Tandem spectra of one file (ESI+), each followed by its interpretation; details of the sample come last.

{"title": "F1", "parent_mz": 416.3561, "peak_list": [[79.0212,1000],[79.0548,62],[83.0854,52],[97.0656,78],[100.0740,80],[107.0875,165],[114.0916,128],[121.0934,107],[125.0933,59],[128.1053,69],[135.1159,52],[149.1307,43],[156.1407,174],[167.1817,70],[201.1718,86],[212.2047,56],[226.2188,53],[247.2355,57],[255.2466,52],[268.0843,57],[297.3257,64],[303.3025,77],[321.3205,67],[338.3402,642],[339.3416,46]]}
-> Best ion formula, uncertain: C27H46NO2+. This scan alone may not settle the call. Some main peaks are unassigned, so the spectrum may be mixed. RT 5.3 min.

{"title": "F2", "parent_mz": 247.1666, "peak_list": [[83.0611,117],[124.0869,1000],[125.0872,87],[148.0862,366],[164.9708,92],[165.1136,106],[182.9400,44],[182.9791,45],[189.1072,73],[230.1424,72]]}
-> Best ion formula, uncertain: C12H19N6+. RT 7.8 min.
Annotated peaks: 83.0611 C4H7N2+ loss of C8H12N4 | 124.0869 C6H10N3+ loss of C6H9N3 | 148.0862 C8H10N3+ loss of C4H9N3 | 165.1136 C8H13N4+ loss of C4H6N2 | 230.1424 C12H16N5+ loss of NH3

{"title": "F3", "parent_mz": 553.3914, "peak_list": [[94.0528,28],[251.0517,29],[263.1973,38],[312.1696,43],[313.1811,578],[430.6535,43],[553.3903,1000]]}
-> Best ion formula, uncertain: C30H58NaO5S+. RT 5.8 min.
Annotated peaks: 263.1973 C15H28NaO2+ | 553.3903 C30H58NaO5S+ (precursor)
Ranked candidates for C30H58O5S [M+Na]+: Didodecyl 3,3'-sulphinylbispropionate, CCCCCCCCCCCCOC(=O)CC[S+]([O-])CCC(=O)OCCCCCCCCCCCC 0.37 | none of these 0.63

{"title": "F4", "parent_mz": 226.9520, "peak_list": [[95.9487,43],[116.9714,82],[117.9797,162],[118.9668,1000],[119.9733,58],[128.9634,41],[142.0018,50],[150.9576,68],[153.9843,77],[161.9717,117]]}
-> Reads as inorganic or metal-containing ion. This scan alone may not settle the call. RT 7.8 min.

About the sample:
Instrument: Maxis II HD Bruker q-TOF
Preparation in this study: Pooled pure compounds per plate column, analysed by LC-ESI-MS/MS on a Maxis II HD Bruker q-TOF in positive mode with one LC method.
Material: 2-(4-hydroxyphenyl)acetic acid
Run type: standard
Study: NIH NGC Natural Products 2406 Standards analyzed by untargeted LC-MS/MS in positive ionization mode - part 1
